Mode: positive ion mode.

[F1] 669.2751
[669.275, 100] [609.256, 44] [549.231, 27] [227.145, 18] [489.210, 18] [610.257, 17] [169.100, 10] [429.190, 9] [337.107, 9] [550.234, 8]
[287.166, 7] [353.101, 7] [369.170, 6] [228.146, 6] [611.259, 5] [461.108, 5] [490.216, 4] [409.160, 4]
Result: Ion C30H46NaO15+, likely [M+Na]+ of C30H46O15; structure open. A better scan would help confirm this. It comes off at 5.3 min.
Assigned peaks: m/z 227.145 C16H19O+ | m/z 369.170 C20H26NaO5+ | m/z 409.160 C13H29O14+ | m/z 429.190 C22H30NaO7+ | m/z 489.210 C24H34NaO9+ (loss of C6H12O6) | m/z 669.275 C30H46NaO15+ (precursor)

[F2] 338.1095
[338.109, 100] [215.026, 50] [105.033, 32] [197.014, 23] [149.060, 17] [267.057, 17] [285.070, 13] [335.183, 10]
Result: Ion formula probably C18H18NaO5+. The selected precursor is its M+1 isotope peak. It comes off at 5.3 min.

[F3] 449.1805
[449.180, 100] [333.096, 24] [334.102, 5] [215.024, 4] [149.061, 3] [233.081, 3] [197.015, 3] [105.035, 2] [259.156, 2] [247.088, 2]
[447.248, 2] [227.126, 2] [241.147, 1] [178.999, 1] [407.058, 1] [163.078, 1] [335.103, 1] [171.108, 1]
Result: Ion formula probably C21H30NaO9+. A better scan would help confirm this. It comes off at 5.1 min.
Assigned peaks: m/z 105.035 C7H5O+ | m/z 149.061 C9H9O2+ | m/z 259.156 C13H23O5+ (loss of C8H7NaO4) | m/z 333.096 C15H18NaO7+ (loss of C6H12O2) | m/z 449.180 C21H30NaO9+ (precursor)

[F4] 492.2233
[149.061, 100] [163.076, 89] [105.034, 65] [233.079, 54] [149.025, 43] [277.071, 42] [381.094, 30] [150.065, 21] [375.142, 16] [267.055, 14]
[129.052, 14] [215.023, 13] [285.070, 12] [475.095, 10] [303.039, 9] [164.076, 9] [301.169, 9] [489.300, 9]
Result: Ion C25H34NO9+, likely [M+NH4]+ of C25H30O9; structure open. Likely class: Benzene and substituted derivatives. This ion alone may not settle the call. It comes off at 5.7 min.
Assigned peaks: m/z 105.034 C7H5O+ | m/z 149.025 C8H5O3+ | m/z 149.061 C9H9O2+ | m/z 163.076 C10H11O2+ | m/z 233.079 C13H13O4+ | m/z 277.071 C14H13O6+ | m/z 375.142 C20H23O7+ (loss of C5H11NO2)

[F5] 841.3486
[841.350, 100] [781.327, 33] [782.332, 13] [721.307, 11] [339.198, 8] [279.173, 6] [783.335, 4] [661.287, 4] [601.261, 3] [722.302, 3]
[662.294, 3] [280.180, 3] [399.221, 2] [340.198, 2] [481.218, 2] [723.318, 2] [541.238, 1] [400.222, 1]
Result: Losses from the precursor: C2H4O2 to 781.327, C6H12O6 to 661.287. It comes off at 5.7 min.

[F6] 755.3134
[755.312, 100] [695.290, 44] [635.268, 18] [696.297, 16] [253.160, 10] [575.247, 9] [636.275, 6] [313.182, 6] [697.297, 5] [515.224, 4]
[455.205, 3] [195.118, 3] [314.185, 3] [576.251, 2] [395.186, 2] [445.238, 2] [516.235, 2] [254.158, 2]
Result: Ion formula probably C34H52NaO17+. It comes off at 5.5 min.
Assigned peaks: m/z 195.118 C15H15+ | m/z 313.182 C20H25O3+ | m/z 445.238 C20H38NaO9+ | m/z 455.205 C24H32NaO7+ | m/z 515.224 C26H36NaO9+ | m/z 575.247 C28H40NaO11+ (loss of C6H12O6) | m/z 695.290 C32H48NaO15+ (loss of C2H4O2) | m/z 755.312 C34H52NaO17+ (precursor)

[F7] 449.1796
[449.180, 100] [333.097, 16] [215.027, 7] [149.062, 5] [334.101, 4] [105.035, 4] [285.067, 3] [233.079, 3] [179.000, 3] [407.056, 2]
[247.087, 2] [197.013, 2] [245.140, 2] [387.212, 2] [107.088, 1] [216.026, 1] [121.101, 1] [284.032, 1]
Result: Ion formula probably C21H30NaO9+. It comes off at 5.0 min.

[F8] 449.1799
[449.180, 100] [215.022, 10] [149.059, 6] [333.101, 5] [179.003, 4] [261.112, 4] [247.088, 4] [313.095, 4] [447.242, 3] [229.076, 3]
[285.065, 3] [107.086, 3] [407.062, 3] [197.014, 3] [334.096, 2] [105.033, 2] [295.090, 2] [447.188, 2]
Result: Ion formula probably C21H30NaO9+. A better scan would help confirm this. It comes off at 5.0 min.

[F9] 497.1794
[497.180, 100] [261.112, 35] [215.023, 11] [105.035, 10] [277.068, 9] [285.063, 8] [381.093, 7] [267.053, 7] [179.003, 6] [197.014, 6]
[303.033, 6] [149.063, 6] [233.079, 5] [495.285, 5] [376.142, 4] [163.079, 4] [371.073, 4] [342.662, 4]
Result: Ion C25H30NaO9+, likely [M+Na]+ of C25H30O9; structure open. A better scan would help confirm this. It comes off at 5.6 min.
Assigned peaks: m/z 105.035 C7H5O+ | m/z 267.053 C12H11O7+ | m/z 277.068 C12H14NaO6+ | m/z 285.063 C12H13O8+ | m/z 381.093 C19H18NaO7+ (loss of C6H12O2) | m/z 497.180 C25H30NaO9+ (precursor)

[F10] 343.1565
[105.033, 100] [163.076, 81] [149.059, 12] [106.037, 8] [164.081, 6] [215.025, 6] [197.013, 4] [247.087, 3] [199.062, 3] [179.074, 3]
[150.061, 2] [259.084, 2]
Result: [M+H]+ of C20H22O5; best candidate, uncertain: Di(propylene glycol) dibenzoate, CC(COCC(C)OC(=O)c1ccccc1)OC(=O)c1ccccc1. Likely class: Benzene and substituted derivatives. It comes off at 5.0 min.
Assigned peaks: m/z 105.033 C7H5O+ | m/z 149.059 C9H9O2+ (loss of C11H14O3) | m/z 163.076 C10H11O2+ (loss of C10H12O3)
Candidates for C20H22O5 [M+H]+, with the chance of each: Di(propylene glycol) dibenzoate, CC(COCC(C)OC(=O)c1ccccc1)OC(=O)c1ccccc1 59% | 2-(2-benzoyloxypropoxy)propyl benzoate, CC(COC(=O)c1ccccc1)OCC(C)OC(=O)c1ccccc1 11% | 3-(3-benzoyloxypropoxy)propyl benzoate, O=C(OCCCOCCCOC(=O)c1ccccc1)c1ccccc1 10% | 2-(1-benzoyloxypropan-2-yloxy)propyl benzoate, CC(COC(=O)c1ccccc1)OC(C)COC(=O)c1ccccc1 9% | not listed 11%

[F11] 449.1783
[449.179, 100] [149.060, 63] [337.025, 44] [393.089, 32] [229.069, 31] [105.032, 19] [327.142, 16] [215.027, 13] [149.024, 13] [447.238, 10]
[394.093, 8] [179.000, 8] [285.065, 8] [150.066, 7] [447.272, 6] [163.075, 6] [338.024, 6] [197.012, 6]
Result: Ion formula probably C21H30NaO9+. A better scan would help confirm this. It comes off at 5.2 min.
Assigned peaks: m/z 149.024 C8H5O3+ | m/z 149.060 C9H9O2+ | m/z 163.075 C10H11O2+ | m/z 449.179 C21H30NaO9+ (precursor)

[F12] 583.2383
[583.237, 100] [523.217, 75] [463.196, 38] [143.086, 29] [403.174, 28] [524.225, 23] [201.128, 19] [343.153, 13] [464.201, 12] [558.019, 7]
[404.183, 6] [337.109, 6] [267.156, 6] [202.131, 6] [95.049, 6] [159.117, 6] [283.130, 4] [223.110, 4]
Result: Ion formula probably C26H40NaO13+. It comes off at 5.0 min.
Assigned peaks: m/z 95.049 C6H7O+ | m/z 143.086 C11H11+ | m/z 159.117 C12H15+ | m/z 201.128 C14H17O+ | m/z 267.156 C13H24NaO4+ | m/z 283.130 C16H20NaO3+ | m/z 337.109 C11H22NaO10+ | m/z 343.153 C18H24NaO5+ | m/z 403.174 C20H28NaO7+ (loss of C6H12O6) | m/z 523.217 C24H36NaO11+ (loss of C2H4O2) | m/z 583.237 C26H40NaO13+ (precursor)

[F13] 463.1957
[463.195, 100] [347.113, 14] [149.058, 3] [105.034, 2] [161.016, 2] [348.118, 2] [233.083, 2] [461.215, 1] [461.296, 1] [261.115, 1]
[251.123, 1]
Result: Ion formula probably C22H32NaO9+. It comes off at 5.3 min.
Assigned peaks: m/z 105.034 C7H5O+ | m/z 233.083 C13H13O4+ | m/z 251.123 C12H20NaO4+ | m/z 261.115 C15H17O4+ | m/z 347.113 C16H20NaO7+ (loss of C6H12O2) | m/z 463.195 C22H32NaO9+ (precursor)

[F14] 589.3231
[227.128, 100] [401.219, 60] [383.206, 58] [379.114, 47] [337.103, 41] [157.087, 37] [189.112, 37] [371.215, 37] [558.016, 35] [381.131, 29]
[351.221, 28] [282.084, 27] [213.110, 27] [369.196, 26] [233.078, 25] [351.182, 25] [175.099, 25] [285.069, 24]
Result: Ion formula probably C29H49O12+. It comes off at 5.7 min.
Assigned peaks: m/z 157.087 C8H13O3+ | m/z 175.099 C8H15O4+ | m/z 189.112 C9H17O4+ | m/z 213.110 C11H17O4+ | m/z 227.128 C12H19O4+ | m/z 351.182 C19H27O6+ | m/z 351.221 C20H31O5+ | m/z 369.196 C19H29O7+ | m/z 383.206 C20H31O7+ | m/z 401.219 C20H33O8+ (loss of C9H16O4)

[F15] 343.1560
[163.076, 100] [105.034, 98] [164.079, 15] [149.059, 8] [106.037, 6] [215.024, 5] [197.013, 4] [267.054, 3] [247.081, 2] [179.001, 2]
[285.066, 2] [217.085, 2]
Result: [M+H]+ of C20H22O5; best candidate, uncertain: Di(propylene glycol) dibenzoate, CC(COCC(C)OC(=O)c1ccccc1)OC(=O)c1ccccc1. Likely class: Benzene and substituted derivatives. It comes off at 5.1 min.
Assigned peaks: m/z 105.034 C7H5O+ | m/z 149.059 C9H9O2+ (loss of C11H14O3) | m/z 163.076 C10H11O2+ (loss of C10H12O3)
Candidates for C20H22O5 [M+H]+, with the chance of each: Di(propylene glycol) dibenzoate, CC(COCC(C)OC(=O)c1ccccc1)OC(=O)c1ccccc1 60% | 2-(2-benzoyloxypropoxy)propyl benzoate, CC(COC(=O)c1ccccc1)OCC(C)OC(=O)c1ccccc1 11% | 3-(3-benzoyloxypropoxy)propyl benzoate, O=C(OCCCOCCCOC(=O)c1ccccc1)c1ccccc1 10% | 2-(1-benzoyloxypropan-2-yloxy)propyl benzoate, CC(COC(=O)c1ccccc1)OC(C)COC(=O)c1ccccc1 9% | not listed 10%

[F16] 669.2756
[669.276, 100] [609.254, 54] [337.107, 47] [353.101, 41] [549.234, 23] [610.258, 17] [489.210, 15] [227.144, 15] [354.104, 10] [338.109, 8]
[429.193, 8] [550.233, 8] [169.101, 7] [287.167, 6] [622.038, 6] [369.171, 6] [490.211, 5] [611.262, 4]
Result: Ion formula probably C30H46NaO15+. It comes off at 5.3 min.
Assigned peaks: m/z 227.144 C16H19O+ | m/z 287.167 C18H23O3+ | m/z 369.171 C20H26NaO5+ | m/z 489.210 C24H34NaO9+ (loss of C6H12O6) | m/z 609.254 C28H42NaO13+ (loss of C2H4O2) | m/z 669.276 C30H46NaO15+ (precursor)

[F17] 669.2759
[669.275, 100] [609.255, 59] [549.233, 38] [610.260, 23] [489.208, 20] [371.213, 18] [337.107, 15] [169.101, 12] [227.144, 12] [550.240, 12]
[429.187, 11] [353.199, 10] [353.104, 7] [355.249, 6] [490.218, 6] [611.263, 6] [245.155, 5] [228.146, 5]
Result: Ion C30H46NaO15+, likely [M+Na]+ of C30H46O15; structure open. It comes off at 5.4 min.
Assigned peaks: m/z 245.155 C16H21O2+ | m/z 353.199 C19H29O6+ | m/z 429.187 C22H30NaO7+ | m/z 489.208 C24H34NaO9+ (loss of C6H12O6) | m/z 669.275 C30H46NaO15+ (precursor)

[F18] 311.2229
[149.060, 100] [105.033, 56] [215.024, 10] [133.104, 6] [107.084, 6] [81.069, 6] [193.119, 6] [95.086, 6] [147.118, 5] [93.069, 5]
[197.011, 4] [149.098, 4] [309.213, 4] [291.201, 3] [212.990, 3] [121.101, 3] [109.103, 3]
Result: Ion C18H31O4+, likely [M+H]+ of C18H30O4; structure open. It comes off at 5.7 min.
Assigned peaks: m/z 81.069 C6H9+ | m/z 93.069 C7H9+ | m/z 95.086 C7H11+ | m/z 105.033 C7H5O+ | m/z 107.084 C8H11+ | m/z 147.118 C11H15+ (loss of C7H16O4) | m/z 149.060 C9H9O2+ (loss of C9H22O2) | m/z 149.098 C10H13O+ (loss of C8H18O3)

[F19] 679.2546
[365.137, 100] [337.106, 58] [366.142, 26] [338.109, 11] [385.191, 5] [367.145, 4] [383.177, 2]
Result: Ranked ion formulas (unconfirmed): C40H39O10+ (91% of fragment height). It comes off at 5.5 min.

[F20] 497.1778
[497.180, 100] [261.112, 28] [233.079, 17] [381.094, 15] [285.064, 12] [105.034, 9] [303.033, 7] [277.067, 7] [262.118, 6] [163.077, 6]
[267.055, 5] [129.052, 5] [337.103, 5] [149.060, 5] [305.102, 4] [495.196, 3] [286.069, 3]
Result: Ion C25H30NaO9+, likely [M+Na]+ of C25H30O9; structure open. Likely class: Benzene and substituted derivatives. A better scan would help confirm this. It comes off at 5.6 min.
Assigned peaks: m/z 105.034 C7H5O+ | m/z 129.052 C4H10NaO3+ | m/z 149.060 C9H9O2+ | m/z 163.077 C10H11O2+ | m/z 277.067 C12H14NaO6+ | m/z 285.064 C12H13O8+ | m/z 337.103 C18H18NaO5+ (loss of C7H12O4) | m/z 381.094 C19H18NaO7+ (loss of C6H12O2) | m/z 497.180 C25H30NaO9+ (precursor)

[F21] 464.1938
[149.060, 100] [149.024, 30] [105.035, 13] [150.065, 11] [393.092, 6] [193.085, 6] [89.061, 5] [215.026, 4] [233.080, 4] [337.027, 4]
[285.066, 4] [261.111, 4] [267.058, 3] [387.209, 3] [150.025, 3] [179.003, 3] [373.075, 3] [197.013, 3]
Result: Ion C23H30NO9+, likely [M+NH4]+ of C23H26O9; structure open. Likely class: Benzene and substituted derivatives. A better scan would help confirm this. It comes off at 5.2 min.
Assigned peaks: m/z 89.061 C4H9O2+ | m/z 105.035 C7H5O+ | m/z 149.024 C8H5O3+ | m/z 149.060 C9H9O2+ | m/z 193.085 C11H13O3+ | m/z 233.080 C13H13O4+
Candidates for C23H26O9 [M+NH4]+, with the chance of each: O=C(OCCOCCOC(=O)c1ccccc1C(=O)OCCOCCO)c1ccccc1 (in silico) 7% | O=C(OCCOCCOCCOCCOC(=O)c1ccccc1C(=O)O)c1ccccc1 (in silico) 6% | not listed 87%

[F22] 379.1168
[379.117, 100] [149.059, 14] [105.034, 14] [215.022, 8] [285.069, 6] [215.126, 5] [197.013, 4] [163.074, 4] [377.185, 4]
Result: Ion C20H20NaO6+, likely [M+Na]+ of C20H20O6; structure open. Likely class: Benzene and substituted derivatives. It comes off at 5.6 min.
Assigned peaks: m/z 105.034 C7H5O+ | m/z 379.117 C20H20NaO6+ (precursor)
Candidates for C20H20O6 [M+Na]+, with the chance of each: O=C(CCCC(=O)Oc1ccccc1)OCCOC(=O)c1ccccc1 (in silico) 10% | not listed 90%

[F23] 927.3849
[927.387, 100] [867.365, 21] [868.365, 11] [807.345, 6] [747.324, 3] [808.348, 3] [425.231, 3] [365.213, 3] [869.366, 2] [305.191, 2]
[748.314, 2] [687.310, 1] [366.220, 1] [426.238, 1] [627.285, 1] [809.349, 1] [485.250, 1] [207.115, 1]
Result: Losses from the precursor: C2H4O2 to 867.365, C6H12O6 to 747.324. It comes off at 5.9 min.

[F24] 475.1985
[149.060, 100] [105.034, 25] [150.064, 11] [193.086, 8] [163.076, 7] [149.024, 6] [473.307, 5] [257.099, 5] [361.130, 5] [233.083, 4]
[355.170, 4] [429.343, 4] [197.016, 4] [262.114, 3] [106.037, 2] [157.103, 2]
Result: Ion C25H31O9+, likely [M+H]+ of C25H30O9; structure open. Likely class: Benzene and substituted derivatives. This ion alone may not settle the call. It comes off at 5.7 min.
Assigned peaks: m/z 105.034 C7H5O+ | m/z 149.024 C8H5O3+ | m/z 149.060 C9H9O2+ | m/z 163.076 C10H11O2+ | m/z 193.086 C11H13O3+ | m/z 233.083 C13H13O4+ | m/z 257.099 C19H13O+ | m/z 361.130 C19H21O7+ (loss of C6H10O2)

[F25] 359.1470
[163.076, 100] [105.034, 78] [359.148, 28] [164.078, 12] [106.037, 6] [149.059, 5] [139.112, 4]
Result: Ion formula probably C18H24NaO6+. It comes off at 5.6 min.
Assigned peaks: m/z 105.034 C7H5O+ | m/z 163.076 C10H11O2+ (loss of C8H13NaO4) | m/z 359.148 C18H24NaO6+ (precursor)

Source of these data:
Sample origin: Homo sapiens
Instrument: maXis
Preparation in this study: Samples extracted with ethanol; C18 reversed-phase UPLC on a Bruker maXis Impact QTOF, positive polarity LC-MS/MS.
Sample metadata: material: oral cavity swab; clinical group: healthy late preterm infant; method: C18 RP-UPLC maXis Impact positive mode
